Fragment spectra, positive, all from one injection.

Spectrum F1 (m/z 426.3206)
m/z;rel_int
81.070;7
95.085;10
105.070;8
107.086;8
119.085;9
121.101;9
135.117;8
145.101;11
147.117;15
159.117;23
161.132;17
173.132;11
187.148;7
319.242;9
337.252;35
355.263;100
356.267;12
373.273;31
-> Likely Muricholic acid, CC(CCC(=O)O)C1CCC2C3C(O)C(O)C4CC(O)CCC4(C)C3CCC12C (C24H40O5, [M+NH4]+). Likely class: Steroids and steroid derivatives. Confidence 0.73. Retention time: 273 s.
Peak assignments: m/z 373.273 C24H37O3+ (2 H2O + NH3 lost); m/z 355.263 C24H35O2+ (H9NO3 lost); m/z 337.252 C24H33O+ (H11NO4 lost); m/z 187.148 C14H19+; m/z 173.132 C13H17+; m/z 161.132 C12H17+; m/z 159.117 C12H15+; m/z 147.117 C11H15+; m/z 145.101 C11H13+; m/z 135.117 C10H15+; m/z 121.101 C9H13+; m/z 119.085 C9H11+; m/z 107.086 C8H11+; m/z 105.070 C8H9+; m/z 95.085 C7H11+; m/z 81.070 C6H9+
Structure candidates for C24H40O5 [M+NH4]+, most likely first: 73% Muricholic acid, CC(CCC(=O)O)C1CCC2C3C(O)C(O)C4CC(O)CCC4(C)C3CCC12C; 5% CC(CCC(=O)O)C1CCC2C3C(O)CC4CC(O)CCC4(C)C3C(O)CC12C; 22% none of these

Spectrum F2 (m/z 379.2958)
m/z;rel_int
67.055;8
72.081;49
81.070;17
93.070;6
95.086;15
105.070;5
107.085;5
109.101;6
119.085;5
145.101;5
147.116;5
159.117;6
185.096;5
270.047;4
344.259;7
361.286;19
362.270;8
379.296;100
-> Tentative composition C22H39N2O3+. This scan alone may not settle the call. Confidence 0.67. Retention time: 270 s.
Peak assignments: m/z 379.296 precursor; m/z 362.270 C22H36NO3+ (NH3 lost); m/z 361.286 C22H37N2O2+ (H2O lost); m/z 344.259 C22H34NO2+ (H2O + NH3 lost); m/z 185.096 C13H13O+ (C9H26N2O2 lost); m/z 159.117 C12H15+; m/z 145.101 C11H13+; m/z 119.085 C9H11+; m/z 109.101 C8H13+; m/z 107.085 C8H11+; m/z 105.070 C8H9+; m/z 95.086 C7H11+; m/z 93.070 C7H9+; m/z 81.070 C6H9+; m/z 72.081 C4H10N+; m/z 67.055 C5H7+

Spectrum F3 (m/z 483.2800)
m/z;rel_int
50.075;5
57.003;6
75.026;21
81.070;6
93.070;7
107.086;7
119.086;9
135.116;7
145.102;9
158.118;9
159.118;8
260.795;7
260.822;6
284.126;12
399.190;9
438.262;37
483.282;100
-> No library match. No formula scored well. Small ions: 158.118 C8H16NO2+, 135.116 C10H15+, 119.086 C9H11+, 107.086 C8H11+, 93.070 C7H9+, 81.070 C6H9+. Retention time: 283 s.

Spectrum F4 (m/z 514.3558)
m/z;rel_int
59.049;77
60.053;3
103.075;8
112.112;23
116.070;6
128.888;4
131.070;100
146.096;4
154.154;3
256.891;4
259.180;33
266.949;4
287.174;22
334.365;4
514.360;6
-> Tentative composition C24H52NO10+. Confidence 0.82. Retention time: 279 s.
Peak assignments: m/z 514.360 precursor; m/z 131.070 C6H11O3+; m/z 103.075 C5H11O2+; m/z 59.049 C3H7O+

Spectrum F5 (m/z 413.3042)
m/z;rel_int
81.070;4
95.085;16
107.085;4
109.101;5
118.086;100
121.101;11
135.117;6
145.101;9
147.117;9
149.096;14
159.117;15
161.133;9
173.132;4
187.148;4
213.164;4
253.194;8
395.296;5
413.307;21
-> Composition C27H41O3+; not identified further. Retention time: 279 s.

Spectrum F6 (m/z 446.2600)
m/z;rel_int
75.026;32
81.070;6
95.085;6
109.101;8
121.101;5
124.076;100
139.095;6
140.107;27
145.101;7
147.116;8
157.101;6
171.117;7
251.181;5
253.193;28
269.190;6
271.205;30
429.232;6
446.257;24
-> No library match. No formula scored well. Small ions: 171.117 C13H15+, 157.101 C12H13+, 147.116 C11H15+, 145.101 C11H13+, 140.107 C8H14NO+, 124.076 C7H10NO+, 121.101 C9H13+, 109.101 C8H13+, 95.085 C7H11+, 81.070 C6H9+. Retention time: 282 s.

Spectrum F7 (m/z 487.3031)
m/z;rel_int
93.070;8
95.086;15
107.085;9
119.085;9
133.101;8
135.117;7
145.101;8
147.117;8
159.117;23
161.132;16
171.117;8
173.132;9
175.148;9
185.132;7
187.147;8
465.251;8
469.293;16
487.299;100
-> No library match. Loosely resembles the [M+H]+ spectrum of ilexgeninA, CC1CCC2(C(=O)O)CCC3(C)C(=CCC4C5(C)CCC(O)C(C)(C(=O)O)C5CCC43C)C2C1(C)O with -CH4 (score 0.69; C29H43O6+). Candidate ion formulas, none certain: C29H43O6+ (score 0.74, explains 91%). Assuming C29H43O6+: fragment formulas: 469.293 C29H41O5+, 187.147 C14H19+, 185.132 C14H17+, 175.148 C13H19+, 173.132 C13H17+, 171.117 C13H15+, 161.132 C12H17+, 159.117 C12H15+, 147.117 C11H15+, 145.101 C11H13+, 135.117 C10H15+, 133.101 C10H13+, 119.085 C9H11+, 107.085 C8H11+, 95.086 C7H11+, 93.070 C7H9+. Losses from the precursor: H2O to 469.293. Retention time: 271 s.

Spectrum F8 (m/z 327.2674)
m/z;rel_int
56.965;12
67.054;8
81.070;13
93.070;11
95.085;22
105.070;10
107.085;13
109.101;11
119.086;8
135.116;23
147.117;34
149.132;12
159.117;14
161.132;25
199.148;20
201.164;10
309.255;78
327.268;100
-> Composition C23H35O+; not identified further. Confidence 1.00. Retention time: 282 s.
Peak assignments: m/z 327.268 precursor; m/z 201.164 C15H21+ (C8H14O lost); m/z 199.148 C15H19+ (C8H16O lost); m/z 161.132 C12H17+ (C11H18O lost); m/z 159.117 C12H15+ (C11H20O lost); m/z 149.132 C11H17+ (C12H18O lost); m/z 147.117 C11H15+ (C12H20O lost); m/z 135.116 C10H15+ (C13H20O lost); m/z 119.086 C9H11+; m/z 109.101 C8H13+; m/z 107.085 C8H11+; m/z 105.070 C8H9+; m/z 95.085 C7H11+; m/z 93.070 C7H9+; m/z 81.070 C6H9+; m/z 67.054 C5H7+
Structure candidates for C23H34O [M+H]+, most likely first: 7% C=C1C=CCC23CCC4C(CCC5CC(O)CCC54C)C2CCC13; 6% C#CC(C)C1CCC2C3CC=C4CC(O)CCC4(C)C3CCC12C; 3% CC1CC(O)CC2CCC3=C4CCC5CCCCC5C4=CCC3C12; 84% none of these

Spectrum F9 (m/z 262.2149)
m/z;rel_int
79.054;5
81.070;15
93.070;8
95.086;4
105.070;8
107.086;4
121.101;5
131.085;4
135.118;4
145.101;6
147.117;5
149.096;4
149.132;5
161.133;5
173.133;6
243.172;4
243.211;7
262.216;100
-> Tentative composition C17H28NO+. Confidence 0.80. Retention time: 275 s.
Peak assignments: m/z 262.216 precursor; m/z 173.133 C13H17+ (C4H11NO lost); m/z 161.133 C12H17+ (C5H11NO lost); m/z 149.132 C11H17+ (C6H11NO lost); m/z 149.096 C10H13O+ (C7H15N lost); m/z 147.117 C11H15+ (C6H13NO lost); m/z 145.101 C11H13+ (C6H15NO lost); m/z 131.085 C10H11+ (C7H17NO lost); m/z 121.101 C9H13+ (C8H15NO lost); m/z 107.086 C8H11+ (C9H17NO lost); m/z 105.070 C8H9+ (C9H19NO lost); m/z 95.086 C7H11+ (C10H17NO lost); m/z 93.070 C7H9+ (C10H19NO lost); m/z 81.070 C6H9+ (C11H19NO lost); m/z 79.054 C6H7+ (C11H21NO lost)

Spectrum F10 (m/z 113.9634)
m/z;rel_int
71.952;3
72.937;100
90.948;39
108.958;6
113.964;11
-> Reads as iron adduct ion (FeC2H4NO+). Confidence 0.97. Retention time: 274 s.

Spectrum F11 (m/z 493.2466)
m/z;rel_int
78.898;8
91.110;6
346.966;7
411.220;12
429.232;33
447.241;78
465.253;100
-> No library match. Candidate ion formulas, none certain: C32H33N2O3+ (score 0.47, explains 78%); C23H43O7P2+ (score 0.30, explains 78%). Losses from the precursor: CO to 465.253, CH2O2 to 447.241, CH2O2 + H2O to 429.232. Retention time: 270 s.

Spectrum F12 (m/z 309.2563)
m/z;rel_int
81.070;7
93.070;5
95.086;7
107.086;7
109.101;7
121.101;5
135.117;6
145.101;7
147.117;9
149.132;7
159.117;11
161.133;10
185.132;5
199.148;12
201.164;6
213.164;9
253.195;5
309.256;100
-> Tentative composition C23H33+. This ion alone may not settle the call. Confidence 0.90. Retention time: 272 s.
Peak assignments: m/z 309.256 precursor; m/z 253.195 C19H25+ (C4H8 lost); m/z 213.164 C16H21+ (C7H12 lost); m/z 201.164 C15H21+ (C8H12 lost); m/z 199.148 C15H19+ (C8H14 lost); m/z 185.132 C14H17+ (C9H16 lost); m/z 161.133 C12H17+ (C11H16 lost); m/z 159.117 C12H15+ (C11H18 lost); m/z 149.132 C11H17+ (C12H16 lost); m/z 147.117 C11H15+ (C12H18 lost); m/z 145.101 C11H13+ (C12H20 lost); m/z 135.117 C10H15+ (C13H18 lost); m/z 121.101 C9H13+ (C14H20 lost); m/z 109.101 C8H13+; m/z 107.086 C8H11+; m/z 95.086 C7H11+; m/z 93.070 C7H9+; m/z 81.070 C6H9+

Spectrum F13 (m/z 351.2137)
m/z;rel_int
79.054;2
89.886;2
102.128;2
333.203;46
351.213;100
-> Tentative composition C18H32NaO5+. Confidence 0.88. Retention time: 285 s.
Peak assignments: m/z 351.213 precursor; m/z 333.203 C18H30NaO4+ (H2O lost)

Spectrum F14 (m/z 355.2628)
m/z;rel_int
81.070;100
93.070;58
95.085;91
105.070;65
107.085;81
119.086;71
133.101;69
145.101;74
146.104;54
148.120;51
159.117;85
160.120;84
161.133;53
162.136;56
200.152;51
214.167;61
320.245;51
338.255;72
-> Tentative composition C24H35O2+. Confidence 0.58. Retention time: 268 s.
Peak assignments: m/z 161.133 C12H17+ (C12H18O2 lost); m/z 159.117 C12H15+ (C12H20O2 lost); m/z 145.101 C11H13+; m/z 133.101 C10H13+; m/z 119.086 C9H11+; m/z 107.085 C8H11+; m/z 105.070 C8H9+; m/z 95.085 C7H11+; m/z 93.070 C7H9+; m/z 81.070 C6H9+

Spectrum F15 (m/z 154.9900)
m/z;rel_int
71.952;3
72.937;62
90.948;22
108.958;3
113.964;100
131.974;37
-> Likely inorganic or metal-containing ion. Confidence 0.80. Retention time: 285 s.

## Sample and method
Species: Mus musculus
MS platform: Q Exactive
This injection: latitude and longitude as deposited: 42.06 N, 87.67 W; strain: C57BL/6N; method: C18 reverse phase, positive mode, Q Exactive; sleep: sleep deprivation; time: pre sleep deprivation; extract: methanol-water (1:1); treatment: MV; material: stool
Title: ONR Primary - Stool
Keywords: sleep, GNPS, ONR, Stool, Metabolomics
